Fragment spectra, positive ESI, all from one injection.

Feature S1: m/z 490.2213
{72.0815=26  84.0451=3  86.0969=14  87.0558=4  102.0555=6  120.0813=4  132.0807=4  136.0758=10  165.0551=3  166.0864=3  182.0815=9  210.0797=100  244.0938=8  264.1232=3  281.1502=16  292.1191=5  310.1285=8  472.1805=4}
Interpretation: Ranked ion formulas (unconfirmed): C21H36N3O8S+ 0.22. Small ions: 136.0758 C8H10NO+, 102.0555 C4H8NO2+, 86.0969 C5H12N+. tR 277 s.

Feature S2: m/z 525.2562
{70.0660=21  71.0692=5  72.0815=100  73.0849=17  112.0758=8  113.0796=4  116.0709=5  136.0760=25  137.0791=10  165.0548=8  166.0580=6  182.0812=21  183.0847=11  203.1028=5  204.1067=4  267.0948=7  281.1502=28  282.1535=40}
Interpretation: Small ions: 136.0760 C8H10NO+, 116.0709 C5H10NO2+, 112.0758 C6H10NO+. Possible markers: 136.0760 (tyrosine immonium). tR 278 s.

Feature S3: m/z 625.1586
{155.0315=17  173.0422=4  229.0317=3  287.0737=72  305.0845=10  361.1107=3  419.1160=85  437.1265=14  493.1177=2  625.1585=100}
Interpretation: Tentatively Ribocitrin, O=C(O)CCC(CC(=O)O)(OC1OC(CO)C(OC2OC(CO)C(O)C2OC2OC(CO)C(O)C2O)C1O)C(=O)O or a related isomer (C22H34O19, [M+Na]+). Estimated probability 0.51. tR 282 s.
Ranked candidates for C22H34O19 [M+Na]+: Ribocitrin, O=C(O)CCC(CC(=O)O)(OC1OC(CO)C(OC2OC(CO)C(O)C2OC2OC(CO)C(O)C2O)C1O)C(=O)O, p=0.28; O=C(O)CCC(CC(=O)O)(OC1OC(CO)C(OC2OC(CO)C(O)C2O)C1OC1OC(CO)C(O)C1O)C(=O)O, p=0.18; none of these, p=0.54

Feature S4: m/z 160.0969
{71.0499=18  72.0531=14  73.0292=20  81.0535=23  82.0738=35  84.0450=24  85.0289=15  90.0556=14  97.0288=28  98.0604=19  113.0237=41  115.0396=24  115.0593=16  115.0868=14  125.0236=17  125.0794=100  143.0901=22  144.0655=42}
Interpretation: Ion C7H14NO3+, likely [M+H]+ of C7H13NO3; structure open. Much of the strong signal is not assigned to this ion. tR 284 s.

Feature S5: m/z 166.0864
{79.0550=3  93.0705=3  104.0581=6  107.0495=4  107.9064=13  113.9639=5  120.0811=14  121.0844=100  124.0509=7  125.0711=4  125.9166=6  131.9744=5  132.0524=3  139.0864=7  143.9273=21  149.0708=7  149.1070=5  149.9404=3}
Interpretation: Ion C9H12NO2+, likely [M+H]+ of C9H11NO2; structure open. Much of the strong signal is not assigned to this ion. tR 279 s.

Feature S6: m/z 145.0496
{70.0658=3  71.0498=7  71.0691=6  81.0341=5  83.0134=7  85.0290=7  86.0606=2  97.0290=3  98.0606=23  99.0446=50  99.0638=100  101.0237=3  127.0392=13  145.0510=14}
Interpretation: Ion formula probably C6H9O4+. Much of the strong signal is not assigned to this ion. tR 278 s.

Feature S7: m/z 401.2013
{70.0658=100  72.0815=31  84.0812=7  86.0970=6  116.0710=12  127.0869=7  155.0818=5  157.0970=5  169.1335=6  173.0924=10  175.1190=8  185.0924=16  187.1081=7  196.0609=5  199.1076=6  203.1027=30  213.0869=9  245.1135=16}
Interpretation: Small ions: 173.0924 C7H13N2O3+, 169.1335 C9H17N2O+, 157.0970 C7H13N2O2+, 155.0818 C7H11N2O2+, 127.0869 C6H11N2O+, 116.0710 C5H10NO2+, 86.0970 C5H12N+, 84.0812 C5H10N+. tR 279 s.

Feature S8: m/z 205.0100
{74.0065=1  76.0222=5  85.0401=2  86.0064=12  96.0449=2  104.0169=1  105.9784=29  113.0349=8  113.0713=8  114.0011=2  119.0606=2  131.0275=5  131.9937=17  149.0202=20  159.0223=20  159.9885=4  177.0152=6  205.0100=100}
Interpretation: Ion formula probably C6H9N2O2S2+. Estimated probability 0.69. tR 275 s.

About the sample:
Species: Streptomyces clavuligerus
Run details: strain: ATCC 27064; genotype: wild type
Title: Streptomyces clavuligerus Lab
Keywords: Specialized metabolites
